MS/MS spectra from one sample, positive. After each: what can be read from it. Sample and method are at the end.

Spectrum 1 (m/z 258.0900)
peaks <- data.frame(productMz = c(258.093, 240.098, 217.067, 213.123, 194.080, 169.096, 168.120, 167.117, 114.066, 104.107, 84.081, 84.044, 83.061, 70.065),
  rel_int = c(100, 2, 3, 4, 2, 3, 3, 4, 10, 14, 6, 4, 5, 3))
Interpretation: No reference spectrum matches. Formula candidates: C10H16N3O3S+ 0.23. Low-mass fragments fit 114.066 C4H8N3O+, 104.107 C5H14NO+, 84.081 C5H10N+, 84.044 C4H6NO+, 83.061 C4H7N2+, 70.065 C4H8N+. tR 0.3 min.

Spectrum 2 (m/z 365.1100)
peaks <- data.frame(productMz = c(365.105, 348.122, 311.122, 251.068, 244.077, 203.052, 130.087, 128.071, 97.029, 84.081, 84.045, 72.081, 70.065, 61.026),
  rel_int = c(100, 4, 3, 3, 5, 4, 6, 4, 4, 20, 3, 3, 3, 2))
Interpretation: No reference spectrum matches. Formula candidates: C18H16F3N2O3+ 0.61. If right, neutral C18H15F3N2O3, [M+H]+. Low-mass fragments fit 130.087 C6H12NO2+, 128.071 C6H10NO2+, 97.029 C5H5O2+, 84.081 C5H10N+, 84.045 C4H6NO+, 72.081 C4H10N+, 70.065 C4H8N+. tR 0.3 min.

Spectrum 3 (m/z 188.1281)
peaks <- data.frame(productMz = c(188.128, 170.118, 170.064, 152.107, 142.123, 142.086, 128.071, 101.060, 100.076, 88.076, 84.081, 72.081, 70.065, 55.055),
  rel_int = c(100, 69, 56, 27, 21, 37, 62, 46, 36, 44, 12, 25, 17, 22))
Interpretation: Ion C9H18NO3+, likely [M+H]+ of C9H17NO3; structure open. (p = 0.77). tR 0.3 min.

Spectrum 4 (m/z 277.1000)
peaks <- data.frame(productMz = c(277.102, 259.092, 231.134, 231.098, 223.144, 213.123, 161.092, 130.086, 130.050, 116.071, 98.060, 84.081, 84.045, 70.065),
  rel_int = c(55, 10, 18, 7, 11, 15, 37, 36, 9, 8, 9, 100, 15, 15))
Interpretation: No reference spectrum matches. No formula scored well. Low-mass fragments fit 161.092 C6H13N2O3+, 116.071 C5H10NO2+, 98.060 C5H8NO+, 84.081 C5H10N+, 84.045 C4H6NO+, 70.065 C4H8N+. tR 0.3 min.

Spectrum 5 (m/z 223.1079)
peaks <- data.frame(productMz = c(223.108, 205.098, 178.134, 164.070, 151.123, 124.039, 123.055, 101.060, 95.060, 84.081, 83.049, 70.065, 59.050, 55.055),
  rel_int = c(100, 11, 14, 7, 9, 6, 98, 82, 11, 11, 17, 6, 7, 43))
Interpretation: Fragment formulas: 123.055 C6H7N2O+, 101.060 C5H9O2+, 95.060 C5H7N2+, 84.081 C5H10N+, 83.049 C5H7O+, 55.055 C4H7+. [M]+ of C11H15N2O3; best candidate, uncertain: 5-(3-carbamoylpyridin-1-ium-1-yl)pentanoic acid, NC(=O)c1ccc[n+](CCCCC(=O)O)c1. (p = 0.51). tR 0.3 min.
Ranked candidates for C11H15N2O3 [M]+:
  5-(3-carbamoylpyridin-1-ium-1-yl)pentanoic acid, NC(=O)c1ccc[n+](CCCCC(=O)O)c1: 0.51
  5-(4-carbamoylpyridin-1-ium-1-yl)pentanoic acid, NC(=O)c1cc[n+](CCCCC(=O)O)cc1: 0.12
  something else: 0.37

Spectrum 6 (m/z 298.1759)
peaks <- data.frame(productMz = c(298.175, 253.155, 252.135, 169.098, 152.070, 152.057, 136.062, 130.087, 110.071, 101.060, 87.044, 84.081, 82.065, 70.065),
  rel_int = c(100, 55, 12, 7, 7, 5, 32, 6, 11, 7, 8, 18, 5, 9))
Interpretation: Best ion formula, uncertain: C14H24N3O4+. (p = 0.50). tR 0.4 min.

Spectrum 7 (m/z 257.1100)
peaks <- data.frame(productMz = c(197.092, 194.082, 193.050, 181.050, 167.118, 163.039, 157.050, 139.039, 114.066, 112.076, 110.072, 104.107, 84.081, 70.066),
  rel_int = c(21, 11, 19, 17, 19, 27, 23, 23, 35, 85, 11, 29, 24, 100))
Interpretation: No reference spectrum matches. No formula scored well. Low-mass fragments fit 112.076 C6H10NO+, 104.107 C5H14NO+, 84.081 C5H10N+, 70.066 C4H8N+. tR 0.4 min.

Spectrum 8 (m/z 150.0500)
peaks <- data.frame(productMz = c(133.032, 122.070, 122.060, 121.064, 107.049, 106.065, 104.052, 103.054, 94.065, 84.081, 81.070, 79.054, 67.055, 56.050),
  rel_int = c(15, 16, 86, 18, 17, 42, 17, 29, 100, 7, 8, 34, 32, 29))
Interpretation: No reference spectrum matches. No formula scored well. Low-mass fragments fit 103.054 C8H7+, 79.054 C6H7+. tR 0.5 min.

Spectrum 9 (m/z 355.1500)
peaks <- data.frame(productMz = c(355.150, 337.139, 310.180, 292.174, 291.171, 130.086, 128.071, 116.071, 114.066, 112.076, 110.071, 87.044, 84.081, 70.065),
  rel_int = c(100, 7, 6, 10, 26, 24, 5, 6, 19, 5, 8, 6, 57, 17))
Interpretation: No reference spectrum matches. Formula candidates: C16H23N2O7+ 0.41. Neutral losses: H2O to 337.139. Low-mass fragments fit 130.086 C6H12NO2+, 116.071 C5H10NO2+, 114.066 C4H8N3O+, 112.076 C6H10NO+, 110.071 C5H8N3+, 87.044 C4H7O2+, 84.081 C5H10N+, 70.065 C4H8N+. tR 0.5 min.

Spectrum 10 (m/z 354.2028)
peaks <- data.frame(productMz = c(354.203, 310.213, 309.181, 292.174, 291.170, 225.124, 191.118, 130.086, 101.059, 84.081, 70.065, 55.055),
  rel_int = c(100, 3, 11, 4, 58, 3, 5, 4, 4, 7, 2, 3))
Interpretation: Main product ions: 309.181 C16H25N2O4+, 291.170 C16H23N2O3+, 84.081 C5H10N+. Best ion formula, uncertain: C17H28N3O5+. (p = 0.64). tR 0.5 min.

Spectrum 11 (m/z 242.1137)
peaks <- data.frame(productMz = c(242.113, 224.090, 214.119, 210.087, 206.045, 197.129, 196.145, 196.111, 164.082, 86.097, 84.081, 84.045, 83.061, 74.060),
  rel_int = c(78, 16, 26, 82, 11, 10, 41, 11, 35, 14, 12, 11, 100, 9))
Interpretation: Peaks explained: 210.087 C9H12N3O3+, 164.082 C8H10N3O+, 83.061 C4H7N2+. Best ion formula, uncertain: C10H16N3O4+. (p = 0.70). tR 0.5 min.
Ranked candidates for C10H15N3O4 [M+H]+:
  COCCC(=O)NC(Cc1cnc[nH]1)C(=O)O: 0.49
  something else: 0.51

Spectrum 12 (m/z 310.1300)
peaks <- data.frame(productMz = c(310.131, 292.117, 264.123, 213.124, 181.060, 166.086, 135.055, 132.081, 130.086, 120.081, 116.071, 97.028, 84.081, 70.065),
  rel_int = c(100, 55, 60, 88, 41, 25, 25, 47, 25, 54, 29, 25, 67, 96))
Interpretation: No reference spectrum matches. No formula scored well. Low-mass fragments fit 166.086 C9H12NO2+, 132.081 C9H10N+, 130.086 C6H12NO2+, 120.081 C8H10N+, 116.071 C5H10NO2+, 97.028 C5H5O2+, 84.081 C5H10N+, 70.065 C4H8N+. tR 0.5 min.

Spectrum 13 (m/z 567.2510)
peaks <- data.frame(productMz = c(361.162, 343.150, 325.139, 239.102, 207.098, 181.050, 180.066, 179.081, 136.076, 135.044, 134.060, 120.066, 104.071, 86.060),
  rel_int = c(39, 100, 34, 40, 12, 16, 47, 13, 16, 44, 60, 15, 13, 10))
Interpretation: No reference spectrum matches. No formula scored well. Low-mass fragments fit 136.076 C8H10NO+, 120.066 C4H10NO3+, 104.071 C4H10NO2+, 86.060 C4H8NO+. tR 0.5 min.

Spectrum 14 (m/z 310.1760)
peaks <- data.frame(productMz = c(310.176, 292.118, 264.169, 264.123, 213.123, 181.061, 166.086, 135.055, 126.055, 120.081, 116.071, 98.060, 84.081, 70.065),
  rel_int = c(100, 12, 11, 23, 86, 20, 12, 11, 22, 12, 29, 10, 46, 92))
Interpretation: Likely Pro-Pro-Pro, O=C(O)C1CCCN1C(=O)C1CCCN1C(=O)C1CCCN1 or a close isomer (C15H23N3O4, [M+H]+). (p = 0.73). tR 0.5 min.
Ranked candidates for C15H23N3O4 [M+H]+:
  Pro-Pro-Pro, O=C(O)C1CCCN1C(=O)C1CCCN1C(=O)C1CCCN1: 0.73
  something else: 0.27

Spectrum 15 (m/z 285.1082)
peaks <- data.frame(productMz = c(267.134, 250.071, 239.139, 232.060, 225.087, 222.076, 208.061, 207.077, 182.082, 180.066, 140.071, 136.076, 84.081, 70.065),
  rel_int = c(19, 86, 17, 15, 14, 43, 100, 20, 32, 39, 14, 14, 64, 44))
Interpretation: Best ion formula, uncertain: C12H17N2O6+. (p = 0.87). tR 0.6 min.

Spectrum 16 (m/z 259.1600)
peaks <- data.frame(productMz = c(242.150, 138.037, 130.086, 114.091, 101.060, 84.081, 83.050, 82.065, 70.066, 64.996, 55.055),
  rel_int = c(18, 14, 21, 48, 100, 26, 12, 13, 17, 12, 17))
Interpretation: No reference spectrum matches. No formula scored well. Low-mass fragments fit 114.091 C6H12NO+, 84.081 C5H10N+, 82.065 C5H8N+, 70.066 C4H8N+, 55.055 C4H7+. tR 0.6 min.

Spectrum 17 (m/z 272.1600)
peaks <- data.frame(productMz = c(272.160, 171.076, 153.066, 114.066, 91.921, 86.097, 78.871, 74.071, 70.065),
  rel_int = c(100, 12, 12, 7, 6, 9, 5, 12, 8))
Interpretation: Fragments: 171.076 C7H11N2O3+, 153.066 C7H9N2O2+, 86.097 C5H12N+, 70.065 C4H8N+. Best ion formula, uncertain: C12H22N3O4+. (p = 0.71). tR 0.6 min.

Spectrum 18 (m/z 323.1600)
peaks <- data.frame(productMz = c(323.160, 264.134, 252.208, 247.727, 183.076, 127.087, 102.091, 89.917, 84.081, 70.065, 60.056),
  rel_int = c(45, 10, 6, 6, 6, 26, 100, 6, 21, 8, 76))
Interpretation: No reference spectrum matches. No formula scored well. Low-mass fragments fit 127.087 C6H11N2O+, 102.091 C5H12NO+, 84.081 C5H10N+, 70.065 C4H8N+. tR 0.7 min.

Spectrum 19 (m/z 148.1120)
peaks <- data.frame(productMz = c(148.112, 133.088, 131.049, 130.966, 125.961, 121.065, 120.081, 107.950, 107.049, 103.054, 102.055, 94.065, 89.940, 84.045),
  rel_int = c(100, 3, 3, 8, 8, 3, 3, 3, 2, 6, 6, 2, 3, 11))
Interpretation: Ion formula C10H14N+; adduct and structure open. May be an in-source fragment. tR 0.7 min.

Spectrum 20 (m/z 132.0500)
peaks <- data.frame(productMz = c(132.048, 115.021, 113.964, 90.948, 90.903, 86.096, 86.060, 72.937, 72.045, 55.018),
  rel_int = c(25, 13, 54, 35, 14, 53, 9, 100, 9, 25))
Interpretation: Best ion formula, uncertain: C5H10NOS+. Some main peaks are unassigned, so the spectrum may be mixed. tR 0.7 min.

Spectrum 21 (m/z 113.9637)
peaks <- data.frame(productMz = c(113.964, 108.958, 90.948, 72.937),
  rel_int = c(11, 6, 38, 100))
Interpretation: Reads as iron adduct ion (FeC2H4NO+). (p = 0.97). tR 0.8 min.

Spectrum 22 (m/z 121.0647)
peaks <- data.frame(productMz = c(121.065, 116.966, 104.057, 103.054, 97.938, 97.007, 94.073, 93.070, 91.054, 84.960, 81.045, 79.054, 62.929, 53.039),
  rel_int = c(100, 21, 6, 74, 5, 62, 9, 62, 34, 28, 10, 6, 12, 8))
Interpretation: Ion formula C8H9O+; adduct and structure open. A better scan would help confirm this. (p = 0.98). tR 0.8 min.

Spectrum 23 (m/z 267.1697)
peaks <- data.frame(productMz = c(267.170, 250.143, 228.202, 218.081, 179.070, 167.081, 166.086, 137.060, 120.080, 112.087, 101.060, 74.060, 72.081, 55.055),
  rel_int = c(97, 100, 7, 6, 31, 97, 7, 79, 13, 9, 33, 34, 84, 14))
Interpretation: [M+H]+ of C14H22N2O3; best candidate, uncertain: COc1cc(CCC(=O)NCCCCN)ccc1O. (p = 0.61). tR 0.9 min.
Ranked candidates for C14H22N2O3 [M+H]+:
  COc1cc(CCC(=O)NCCCCN)ccc1O: 0.61
  something else: 0.39

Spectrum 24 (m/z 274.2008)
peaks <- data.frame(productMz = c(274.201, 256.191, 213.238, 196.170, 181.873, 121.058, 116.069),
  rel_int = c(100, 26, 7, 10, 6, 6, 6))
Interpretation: Fragment formulas: 256.191 C14H26NO3+, 196.170 C12H22NO+. Best ion formula, uncertain: C14H28NO4+. (p = 0.80). tR 1.0 min.

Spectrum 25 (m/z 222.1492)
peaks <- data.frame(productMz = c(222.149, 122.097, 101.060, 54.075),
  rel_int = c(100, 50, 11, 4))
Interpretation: Best ion formula, uncertain: C13H20NO2+. A better scan would help confirm this. (p = 0.89). tR 1.3 min.

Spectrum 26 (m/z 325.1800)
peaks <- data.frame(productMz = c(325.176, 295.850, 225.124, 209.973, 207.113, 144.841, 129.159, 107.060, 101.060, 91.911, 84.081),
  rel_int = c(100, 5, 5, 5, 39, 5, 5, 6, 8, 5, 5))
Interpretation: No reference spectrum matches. No formula scored well. Low-mass fragments fit 107.060 C6H7N2+, 101.060 C5H9O2+, 84.081 C5H10N+. tR 1.9 min.

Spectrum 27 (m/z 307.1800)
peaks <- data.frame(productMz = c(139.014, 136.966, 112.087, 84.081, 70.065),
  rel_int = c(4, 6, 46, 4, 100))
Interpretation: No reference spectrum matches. No formula scored well. Low-mass fragments fit 112.087 C5H10N3+, 70.065 C4H8N+. tR 2.1 min.

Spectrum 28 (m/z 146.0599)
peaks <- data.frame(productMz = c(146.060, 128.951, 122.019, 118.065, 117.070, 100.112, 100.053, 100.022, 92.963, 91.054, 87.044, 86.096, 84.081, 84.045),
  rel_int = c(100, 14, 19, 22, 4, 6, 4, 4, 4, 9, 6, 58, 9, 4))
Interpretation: Main product ions: 118.065 C8H8N+, 91.054 C7H7+. Best ion formula, uncertain: C9H8NO+. tR 2.1 min.

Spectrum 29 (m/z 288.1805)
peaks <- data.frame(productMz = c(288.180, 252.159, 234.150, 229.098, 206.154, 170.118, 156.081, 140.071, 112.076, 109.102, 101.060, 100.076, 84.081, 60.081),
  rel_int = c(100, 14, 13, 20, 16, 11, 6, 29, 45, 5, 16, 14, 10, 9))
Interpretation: Ion C14H26NO5+, likely [M+H]+ of C14H25NO5; structure open. A better scan would help confirm this. (p = 0.81). tR 2.1 min.

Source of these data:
Sample origin: Mus musculus
Mass spectrometer: Q Exactive
Preparation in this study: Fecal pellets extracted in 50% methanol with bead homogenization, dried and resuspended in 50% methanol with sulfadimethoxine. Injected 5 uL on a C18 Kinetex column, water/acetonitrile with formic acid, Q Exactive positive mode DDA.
Setting: chronic disruption of rhythms
Treatment: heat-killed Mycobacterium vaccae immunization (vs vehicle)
Time: day 48
Strain: C57BL/6N
Social defeat: SD
Latitude and longitude as deposited: 40.10 N, 107.25 W
Material: feces
Method: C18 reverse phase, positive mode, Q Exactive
Title: ONR Primary - Stool
Accession: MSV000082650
